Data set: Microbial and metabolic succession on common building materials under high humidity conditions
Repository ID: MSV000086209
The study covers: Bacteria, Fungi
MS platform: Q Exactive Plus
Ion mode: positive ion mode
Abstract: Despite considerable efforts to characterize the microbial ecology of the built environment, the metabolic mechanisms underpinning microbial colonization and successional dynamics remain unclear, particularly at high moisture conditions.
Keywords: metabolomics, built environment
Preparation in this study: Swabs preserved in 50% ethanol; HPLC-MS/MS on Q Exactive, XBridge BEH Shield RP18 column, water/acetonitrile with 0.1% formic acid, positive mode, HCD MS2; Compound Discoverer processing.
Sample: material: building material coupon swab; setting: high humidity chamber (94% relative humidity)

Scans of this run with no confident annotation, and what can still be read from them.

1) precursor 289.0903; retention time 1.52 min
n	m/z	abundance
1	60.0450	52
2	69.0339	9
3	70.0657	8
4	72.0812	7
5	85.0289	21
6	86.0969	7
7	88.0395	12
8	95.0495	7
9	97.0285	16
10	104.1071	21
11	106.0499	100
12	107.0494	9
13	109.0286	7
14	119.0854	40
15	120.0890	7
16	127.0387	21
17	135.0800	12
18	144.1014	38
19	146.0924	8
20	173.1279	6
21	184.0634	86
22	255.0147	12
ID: Ion formula C12H17O8+; adduct and structure open. A better scan would help confirm this. Much of the strong signal is not assigned to this ion.

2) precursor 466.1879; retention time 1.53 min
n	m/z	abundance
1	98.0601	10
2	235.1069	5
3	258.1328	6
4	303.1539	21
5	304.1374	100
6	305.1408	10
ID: Assigned ions: 304.1374 C13H22NO7+, 258.1328 C12H20NO5+, 98.0601 C5H8NO+. Ion formula probably C19H32NO12+. Estimated probability 0.61.
Ranked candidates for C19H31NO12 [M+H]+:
COC1=C(NC(CCC(=O)O)COC2OC(CO)C(O)C(O)C2O)CC(O)(CO)CC1=O: 0.30
none of these: 0.70

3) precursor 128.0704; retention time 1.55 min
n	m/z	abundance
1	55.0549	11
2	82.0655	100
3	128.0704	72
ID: Fragment formulas: 82.0655 C5H8N+, 55.0549 C4H7+. C6H10NO2+; most likely C6H9NO2 as [M+H]+. No structure assigned. Estimated probability 0.89.
Ranked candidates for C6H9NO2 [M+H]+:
2,3,4,5-tetrahydropyridine-2-carboxylic acid, O=C(O)C1CCCC=N1: 0.26
4-Methylene-proline, C=C1CNC(C(=O)O)C1: 0.13
3-methylidenepyrrolidine-2-carboxylic acid, C=C1CCNC1C(=O)O: 0.07
5-methylidenepyrrolidine-2-carboxylic acid, C=C1CCC(C(=O)O)N1: 0.06
none of these: 0.48

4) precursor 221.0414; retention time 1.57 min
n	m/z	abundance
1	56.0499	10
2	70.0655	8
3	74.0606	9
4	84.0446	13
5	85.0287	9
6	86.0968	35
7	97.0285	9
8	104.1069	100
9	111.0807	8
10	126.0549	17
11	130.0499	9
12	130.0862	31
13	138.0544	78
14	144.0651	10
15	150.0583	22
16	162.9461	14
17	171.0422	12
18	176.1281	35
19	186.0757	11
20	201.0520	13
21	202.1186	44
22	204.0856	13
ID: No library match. Formula: undetermined. Fragments with one fitting formula: 144.0651 C6H10NO3+, 97.0285 C5H5O2+, 85.0287 C4H5O2+.

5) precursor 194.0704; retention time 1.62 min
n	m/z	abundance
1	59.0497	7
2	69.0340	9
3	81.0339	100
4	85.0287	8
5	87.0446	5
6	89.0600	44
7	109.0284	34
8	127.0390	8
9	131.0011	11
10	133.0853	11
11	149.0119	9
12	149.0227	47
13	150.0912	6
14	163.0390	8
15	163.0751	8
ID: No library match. Formula: undetermined. Fragments with one fitting formula: 89.0600 C4H9O2+, 85.0287 C4H5O2+, 69.0340 C4H5O+. Commonly read as 89.0600 (polyethylene glycol unit), though other structures fit.

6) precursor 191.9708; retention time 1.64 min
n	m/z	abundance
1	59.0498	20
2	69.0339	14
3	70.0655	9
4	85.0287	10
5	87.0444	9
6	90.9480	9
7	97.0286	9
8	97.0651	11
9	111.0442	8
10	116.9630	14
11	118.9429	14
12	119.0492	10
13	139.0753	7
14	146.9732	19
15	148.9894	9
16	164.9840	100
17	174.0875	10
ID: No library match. Formula: undetermined.

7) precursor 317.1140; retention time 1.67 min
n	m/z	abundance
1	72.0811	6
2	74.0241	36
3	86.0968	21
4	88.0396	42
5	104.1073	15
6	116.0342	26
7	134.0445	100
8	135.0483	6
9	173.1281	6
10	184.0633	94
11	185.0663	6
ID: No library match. Formula: undetermined. Fragments with one fitting formula: 116.0342 C4H6NO3+, 88.0396 C3H6NO2+, 74.0241 C2H4NO2+.

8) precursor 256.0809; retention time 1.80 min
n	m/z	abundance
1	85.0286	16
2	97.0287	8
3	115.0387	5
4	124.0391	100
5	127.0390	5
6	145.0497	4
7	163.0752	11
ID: Main product ions: 163.0752 C10H11O2+, 124.0391 C6H6NO2+, 85.0286 C4H5O2+. Likely ribosylnicotinic acid, O=C([O-])c1ccc[n+](C2OC(CO)C(O)C2O)c1 (C11H14NO6, [M]+). Estimated probability 0.80.
Ranked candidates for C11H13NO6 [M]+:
ribosylnicotinic acid, O=C([O-])c1ccc[n+](C2OC(CO)C(O)C2O)c1: 0.80
none of these: 0.20

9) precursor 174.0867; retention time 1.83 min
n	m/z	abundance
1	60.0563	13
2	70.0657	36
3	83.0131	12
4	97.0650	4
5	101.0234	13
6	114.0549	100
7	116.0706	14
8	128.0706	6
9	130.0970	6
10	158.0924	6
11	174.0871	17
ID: Main product ions: 116.0706 C5H10NO2+, 114.0549 C5H8NO2+, 101.0234 C4H5O3+, 70.0657 C4H8N+. Tentatively 2-oxoarginine, N=C(N)NCCCC(=O)C(=O)O (C6H11N3O3, [M+H]+). Estimated probability 0.66.
Ranked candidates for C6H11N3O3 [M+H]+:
2-oxoarginine, N=C(N)NCCCC(=O)C(=O)O: 0.66
none of these: 0.34

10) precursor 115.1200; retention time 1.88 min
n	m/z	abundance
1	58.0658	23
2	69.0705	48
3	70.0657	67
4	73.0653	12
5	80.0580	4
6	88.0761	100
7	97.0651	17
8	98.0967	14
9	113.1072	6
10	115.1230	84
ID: Main product ions: 70.0657 C4H8N+, 69.0705 C5H9+. C6H15N2+; most likely C6H14N2 as [M+H]+. No structure assigned. Estimated probability 0.82.

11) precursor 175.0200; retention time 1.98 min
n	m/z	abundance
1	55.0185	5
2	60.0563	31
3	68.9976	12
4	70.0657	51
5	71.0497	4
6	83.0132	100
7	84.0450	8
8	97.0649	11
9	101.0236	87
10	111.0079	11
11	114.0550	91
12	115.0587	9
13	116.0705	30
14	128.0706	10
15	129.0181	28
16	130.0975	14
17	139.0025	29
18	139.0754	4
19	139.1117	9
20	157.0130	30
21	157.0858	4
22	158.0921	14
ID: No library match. Formula: undetermined.

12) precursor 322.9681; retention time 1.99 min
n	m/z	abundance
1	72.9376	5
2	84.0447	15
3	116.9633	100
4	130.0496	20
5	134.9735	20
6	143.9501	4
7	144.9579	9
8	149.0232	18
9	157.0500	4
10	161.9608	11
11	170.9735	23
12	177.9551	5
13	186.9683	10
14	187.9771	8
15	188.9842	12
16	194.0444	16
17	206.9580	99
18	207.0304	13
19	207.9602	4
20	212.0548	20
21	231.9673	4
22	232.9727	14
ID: Reads as inorganic or metal-containing ion. Estimated probability 0.80.

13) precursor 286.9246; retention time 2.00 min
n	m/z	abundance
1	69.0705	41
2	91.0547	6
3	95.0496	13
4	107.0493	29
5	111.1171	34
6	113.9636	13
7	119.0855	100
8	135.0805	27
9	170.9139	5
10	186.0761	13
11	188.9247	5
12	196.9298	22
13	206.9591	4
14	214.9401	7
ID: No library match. Formula: undetermined. Fragments with one fitting formula: 69.0705 C5H9+.

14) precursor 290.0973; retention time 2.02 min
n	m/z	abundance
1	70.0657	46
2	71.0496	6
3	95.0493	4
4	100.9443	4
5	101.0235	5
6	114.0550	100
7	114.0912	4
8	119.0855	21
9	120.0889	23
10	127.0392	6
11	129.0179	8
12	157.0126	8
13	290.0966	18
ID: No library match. Candidate ion formulas, none certain: C10H16N3O7+ (96% of fragment height). Top candidate: [M+H]+ of C10H15N3O7. Assuming C10H16N3O7+: fragments: 114.0550 C5H8NO2+, 70.0657 C4H8N+.

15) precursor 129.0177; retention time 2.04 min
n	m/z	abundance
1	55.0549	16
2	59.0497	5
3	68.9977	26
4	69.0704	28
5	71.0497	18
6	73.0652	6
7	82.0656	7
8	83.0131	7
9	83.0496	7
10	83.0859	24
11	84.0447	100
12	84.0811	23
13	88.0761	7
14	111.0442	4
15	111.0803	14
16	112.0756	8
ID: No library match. Formula: undetermined. Precursor loses C2H4O2 to 68.9977. Fragments with one fitting formula: 83.0131 C4H3O2+.

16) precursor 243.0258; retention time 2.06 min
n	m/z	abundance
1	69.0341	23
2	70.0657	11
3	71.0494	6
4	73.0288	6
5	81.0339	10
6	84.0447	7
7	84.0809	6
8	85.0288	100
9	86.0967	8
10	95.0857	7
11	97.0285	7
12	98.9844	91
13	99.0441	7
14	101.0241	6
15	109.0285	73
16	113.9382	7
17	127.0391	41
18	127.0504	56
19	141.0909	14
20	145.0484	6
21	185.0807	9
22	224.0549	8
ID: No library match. Formula: undetermined. Fragments with one fitting formula: 109.0285 C6H5O2+, 85.0288 C4H5O2+, 69.0341 C4H5O+.

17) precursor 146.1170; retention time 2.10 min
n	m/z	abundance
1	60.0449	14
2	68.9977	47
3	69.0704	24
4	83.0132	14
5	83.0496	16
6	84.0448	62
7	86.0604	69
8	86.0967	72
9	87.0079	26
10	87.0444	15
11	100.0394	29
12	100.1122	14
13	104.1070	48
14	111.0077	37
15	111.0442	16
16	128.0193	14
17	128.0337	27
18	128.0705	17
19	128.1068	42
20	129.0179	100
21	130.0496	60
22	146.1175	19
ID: Fragments: 128.1068 C7H14NO+, 104.1070 C5H14NO+, 86.0967 C5H12N+, 86.0604 C4H8NO+, 84.0448 C4H6NO+, 69.0704 C5H9+. Ion formula C7H16NO2+; adduct and structure open. Estimated probability 0.97.

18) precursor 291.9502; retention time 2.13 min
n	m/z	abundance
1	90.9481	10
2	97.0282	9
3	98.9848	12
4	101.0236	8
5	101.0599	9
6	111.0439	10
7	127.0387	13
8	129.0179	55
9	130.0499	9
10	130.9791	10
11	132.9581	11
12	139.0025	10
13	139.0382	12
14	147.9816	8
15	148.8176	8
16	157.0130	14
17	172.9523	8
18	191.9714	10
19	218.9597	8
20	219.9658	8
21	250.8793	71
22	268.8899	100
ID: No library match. Formula: undetermined.

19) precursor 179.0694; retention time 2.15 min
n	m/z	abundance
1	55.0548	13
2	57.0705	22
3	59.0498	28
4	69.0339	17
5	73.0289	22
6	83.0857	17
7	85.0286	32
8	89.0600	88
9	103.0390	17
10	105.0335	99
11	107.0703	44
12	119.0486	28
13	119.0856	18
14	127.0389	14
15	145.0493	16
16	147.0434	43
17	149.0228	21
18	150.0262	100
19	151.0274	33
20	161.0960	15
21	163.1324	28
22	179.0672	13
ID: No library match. Formula: undetermined. Precursor loses CH4O to 147.0434, C2H4O2 to 119.0486. Fragments with one fitting formula: 89.0600 C4H9O2+, 85.0286 C4H5O2+, 59.0498 C3H7O+. Commonly read as 89.0600 (polyethylene glycol unit), though other structures fit.

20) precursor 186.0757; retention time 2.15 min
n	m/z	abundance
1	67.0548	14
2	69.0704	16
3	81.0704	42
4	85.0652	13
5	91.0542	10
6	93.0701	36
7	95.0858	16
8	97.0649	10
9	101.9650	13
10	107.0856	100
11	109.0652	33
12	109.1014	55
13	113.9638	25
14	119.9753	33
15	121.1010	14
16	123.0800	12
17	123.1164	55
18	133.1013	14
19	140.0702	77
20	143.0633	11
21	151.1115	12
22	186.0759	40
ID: Fragment formulas: 140.0702 C7H10NO2+, 109.0652 C7H9O+, 95.0858 C7H11+, 93.0701 C7H9+, 81.0704 C6H9+, 69.0704 C5H9+. Ion formula probably C8H12NO4+.

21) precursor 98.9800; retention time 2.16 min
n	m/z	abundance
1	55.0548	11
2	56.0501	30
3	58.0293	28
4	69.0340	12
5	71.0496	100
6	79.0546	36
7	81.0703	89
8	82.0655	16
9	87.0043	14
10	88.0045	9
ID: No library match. Formula: undetermined.

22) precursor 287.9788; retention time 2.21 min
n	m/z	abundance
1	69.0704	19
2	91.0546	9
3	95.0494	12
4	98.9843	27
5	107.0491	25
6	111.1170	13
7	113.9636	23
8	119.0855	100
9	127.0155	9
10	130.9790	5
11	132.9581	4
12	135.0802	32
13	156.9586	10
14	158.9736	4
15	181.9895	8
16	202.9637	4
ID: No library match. Formula: undetermined. Fragments with one fitting formula: 69.0704 C5H9+.
